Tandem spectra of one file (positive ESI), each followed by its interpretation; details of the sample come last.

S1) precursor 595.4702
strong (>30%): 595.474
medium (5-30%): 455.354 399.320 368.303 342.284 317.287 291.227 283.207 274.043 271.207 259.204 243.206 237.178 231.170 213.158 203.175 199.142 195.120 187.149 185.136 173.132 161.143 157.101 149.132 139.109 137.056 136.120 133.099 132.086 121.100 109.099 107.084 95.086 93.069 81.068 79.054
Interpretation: Tentative composition C39H63O4+. Another ion of the same compound would help confirm this. It comes off at 22.4 min.

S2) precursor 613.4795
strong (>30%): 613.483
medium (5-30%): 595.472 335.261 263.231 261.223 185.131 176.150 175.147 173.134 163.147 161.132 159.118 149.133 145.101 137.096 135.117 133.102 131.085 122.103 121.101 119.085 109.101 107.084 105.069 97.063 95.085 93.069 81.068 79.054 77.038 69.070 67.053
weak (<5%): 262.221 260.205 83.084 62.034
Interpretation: Tentative composition C39H65O5+. It comes off at 22.2 min.
Fragment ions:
69.070: C5H9+
77.038: C6H5+
79.054: C6H7+
83.084: C6H11+
93.069: C7H9+
95.085: C7H11+
105.069: C8H9+
109.101: C8H13+
119.085: C9H11+
121.101: C9H13+
131.085: C10H11+
133.102: C10H13+
135.117: C10H15+
137.096: C9H13O+
145.101: C11H13+
149.133: C11H17+
159.118: C12H15+
161.132: C12H17+
163.147: C12H19+
175.147: C13H19+
185.131: C14H17+
595.472: C39H63O4+
613.483: C39H65O5+ (precursor)

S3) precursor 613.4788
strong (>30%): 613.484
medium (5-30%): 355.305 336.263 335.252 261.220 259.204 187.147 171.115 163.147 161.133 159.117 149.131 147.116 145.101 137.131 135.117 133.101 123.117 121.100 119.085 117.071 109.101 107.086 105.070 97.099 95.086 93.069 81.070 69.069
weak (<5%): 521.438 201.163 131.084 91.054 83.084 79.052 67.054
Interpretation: Tentative composition C39H65O5+. It comes off at 22.3 min.
Fragment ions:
67.054: C5H7+
69.069: C5H9+
81.070: C6H9+
91.054: C7H7+
93.069: C7H9+
95.086: C7H11+
105.070: C8H9+
107.086: C8H11+
109.101: C8H13+
117.071: C9H9+
119.085: C9H11+
121.100: C9H13+
123.117: C9H15+
133.101: C10H13+
135.117: C10H15+
137.131: C10H17+
145.101: C11H13+
147.116: C11H15+
159.117: C12H15+
161.133: C12H17+
163.147: C12H19+
187.147: C14H19+
201.163: C15H21+
259.204: C18H27O+
261.220: C18H29O+
336.263: C21H36O3+•
521.438: C36H57O2+
613.484: C39H65O5+ (precursor)

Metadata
Acquired on: Bruker Daltonics maXis series
Run details: method: diluted 1:10 injection, positive mode; run type: pooled QC
Study: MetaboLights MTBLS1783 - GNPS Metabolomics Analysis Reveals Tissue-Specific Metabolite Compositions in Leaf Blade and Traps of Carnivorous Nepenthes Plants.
Tags: GNPS Metabolomics MetaboLights
Accession: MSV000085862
